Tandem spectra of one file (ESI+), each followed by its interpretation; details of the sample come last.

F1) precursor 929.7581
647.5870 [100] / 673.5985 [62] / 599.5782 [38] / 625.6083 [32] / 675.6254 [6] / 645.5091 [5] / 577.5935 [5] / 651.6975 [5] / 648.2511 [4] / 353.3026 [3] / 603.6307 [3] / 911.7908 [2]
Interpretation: Ion formula C59H102NaO6+; adduct and structure open. This scan alone may not settle the call. Observed at 27.7 min.

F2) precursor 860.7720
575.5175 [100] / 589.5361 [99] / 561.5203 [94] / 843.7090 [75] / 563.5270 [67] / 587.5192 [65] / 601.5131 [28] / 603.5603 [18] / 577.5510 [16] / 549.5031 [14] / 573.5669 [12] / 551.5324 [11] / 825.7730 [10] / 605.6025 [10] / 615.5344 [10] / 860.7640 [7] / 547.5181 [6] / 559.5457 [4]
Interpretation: Tentative composition C54H102NO6+. Observed at 27.6 min.

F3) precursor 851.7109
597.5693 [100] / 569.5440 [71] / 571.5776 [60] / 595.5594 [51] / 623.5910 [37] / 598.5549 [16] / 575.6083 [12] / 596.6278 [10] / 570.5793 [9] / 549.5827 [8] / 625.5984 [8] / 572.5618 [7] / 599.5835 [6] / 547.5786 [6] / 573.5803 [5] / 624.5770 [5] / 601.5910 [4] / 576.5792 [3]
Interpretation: Ion formula C53H96NaO6+; adduct and structure open. This scan alone may not settle the call. Observed at 27.4 min.

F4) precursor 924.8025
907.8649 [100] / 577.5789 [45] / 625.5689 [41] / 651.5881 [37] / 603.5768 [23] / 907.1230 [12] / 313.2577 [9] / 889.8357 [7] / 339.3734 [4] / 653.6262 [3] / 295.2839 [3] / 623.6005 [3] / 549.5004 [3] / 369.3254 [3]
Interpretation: Tentative composition C59H106NO6+. Observed at 27.7 min.

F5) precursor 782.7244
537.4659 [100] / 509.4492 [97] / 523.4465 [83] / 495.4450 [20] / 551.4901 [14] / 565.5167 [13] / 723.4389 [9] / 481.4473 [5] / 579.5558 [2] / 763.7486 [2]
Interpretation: Ion formula C48H96NO6+; adduct and structure open. This scan alone may not settle the call. Some main peaks are unassigned, so the spectrum may be mixed. Observed at 27.6 min.

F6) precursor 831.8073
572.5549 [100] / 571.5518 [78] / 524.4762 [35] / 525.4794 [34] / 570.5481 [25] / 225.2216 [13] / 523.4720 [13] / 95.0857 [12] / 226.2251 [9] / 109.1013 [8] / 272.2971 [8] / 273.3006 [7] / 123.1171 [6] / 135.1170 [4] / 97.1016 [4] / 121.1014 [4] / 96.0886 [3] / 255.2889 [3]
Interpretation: Small ions: 123.1171 C9H15+, 109.1013 C8H13+, 95.0857 C7H11+. Observed at 27.8 min.

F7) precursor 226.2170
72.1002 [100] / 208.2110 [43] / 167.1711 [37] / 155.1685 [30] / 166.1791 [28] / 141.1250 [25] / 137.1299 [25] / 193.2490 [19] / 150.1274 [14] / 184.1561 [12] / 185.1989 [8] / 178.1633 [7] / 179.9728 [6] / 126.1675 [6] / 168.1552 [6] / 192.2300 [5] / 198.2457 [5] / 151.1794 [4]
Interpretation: Tentative composition C14H28NO+. This scan alone may not settle the call. Some main peaks are unassigned, so the spectrum may be mixed. Observed at 27.6 min.

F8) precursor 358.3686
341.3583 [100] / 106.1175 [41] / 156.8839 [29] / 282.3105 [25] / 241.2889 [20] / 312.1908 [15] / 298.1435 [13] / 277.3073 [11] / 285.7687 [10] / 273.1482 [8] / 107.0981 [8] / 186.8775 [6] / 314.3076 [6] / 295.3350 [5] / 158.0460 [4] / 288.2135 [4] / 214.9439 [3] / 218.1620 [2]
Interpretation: Ion formula C22H48NO2+; adduct and structure open. Some main peaks are unassigned, so the spectrum may be mixed. Observed at 27.5 min.

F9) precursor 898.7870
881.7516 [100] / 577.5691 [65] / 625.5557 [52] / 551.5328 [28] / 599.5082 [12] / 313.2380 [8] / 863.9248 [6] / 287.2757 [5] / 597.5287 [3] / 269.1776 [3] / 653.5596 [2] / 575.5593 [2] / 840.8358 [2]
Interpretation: Tentative composition C57H104NO6+. Observed at 27.7 min.

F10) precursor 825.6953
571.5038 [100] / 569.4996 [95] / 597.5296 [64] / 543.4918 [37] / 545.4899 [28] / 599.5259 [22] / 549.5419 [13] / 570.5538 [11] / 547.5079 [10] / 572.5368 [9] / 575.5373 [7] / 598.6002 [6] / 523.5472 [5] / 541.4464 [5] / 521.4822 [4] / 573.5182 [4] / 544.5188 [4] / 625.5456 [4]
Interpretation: Ion formula C51H94NaO6+; adduct and structure open. This scan alone may not settle the call. Observed at 27.4 min.

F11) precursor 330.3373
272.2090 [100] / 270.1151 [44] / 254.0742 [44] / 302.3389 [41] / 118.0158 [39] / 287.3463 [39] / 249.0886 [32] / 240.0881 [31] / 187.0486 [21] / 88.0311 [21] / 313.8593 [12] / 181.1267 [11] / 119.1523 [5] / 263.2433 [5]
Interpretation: Tentative composition C20H44NO2+. Some main peaks are unassigned, so the spectrum may be mixed. Observed at 27.6 min.

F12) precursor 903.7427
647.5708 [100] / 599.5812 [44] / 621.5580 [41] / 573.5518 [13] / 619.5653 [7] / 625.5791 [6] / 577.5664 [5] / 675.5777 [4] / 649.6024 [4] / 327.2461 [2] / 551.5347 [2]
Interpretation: Ion formula C57H100NaO6+; adduct and structure open. This scan alone may not settle the call. Observed at 27.7 min.

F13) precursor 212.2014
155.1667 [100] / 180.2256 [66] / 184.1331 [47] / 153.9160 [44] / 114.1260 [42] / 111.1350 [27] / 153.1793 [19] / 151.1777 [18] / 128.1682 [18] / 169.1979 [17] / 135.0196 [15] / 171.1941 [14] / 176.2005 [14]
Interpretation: Likely formula C13H25NO ([M+H]+, ion C13H26NO+). Some main peaks are unassigned, so the spectrum may be mixed. Observed at 27.4 min.

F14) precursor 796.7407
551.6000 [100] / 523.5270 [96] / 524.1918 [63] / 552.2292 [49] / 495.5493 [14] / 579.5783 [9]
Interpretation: Tentative composition C49H98NO6+. Observed at 27.8 min.

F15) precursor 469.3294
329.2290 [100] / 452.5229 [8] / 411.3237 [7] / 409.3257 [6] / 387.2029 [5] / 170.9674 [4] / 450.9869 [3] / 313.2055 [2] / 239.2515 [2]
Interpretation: Tentative composition C28H46NaO4+. This scan alone may not settle the call. Observed at 27.6 min.

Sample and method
Source: Homo sapiens
Acquired on: LTQ Orbitrap Velos
Preparation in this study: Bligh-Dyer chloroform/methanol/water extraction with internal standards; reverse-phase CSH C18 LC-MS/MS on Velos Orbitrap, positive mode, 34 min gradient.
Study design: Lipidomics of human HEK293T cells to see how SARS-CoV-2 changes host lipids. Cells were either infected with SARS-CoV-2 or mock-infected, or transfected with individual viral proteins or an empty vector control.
Run details: time: 48 h; strain: HEK293T; treatment: viral protein NSP4 plasmid; material: cells
Title: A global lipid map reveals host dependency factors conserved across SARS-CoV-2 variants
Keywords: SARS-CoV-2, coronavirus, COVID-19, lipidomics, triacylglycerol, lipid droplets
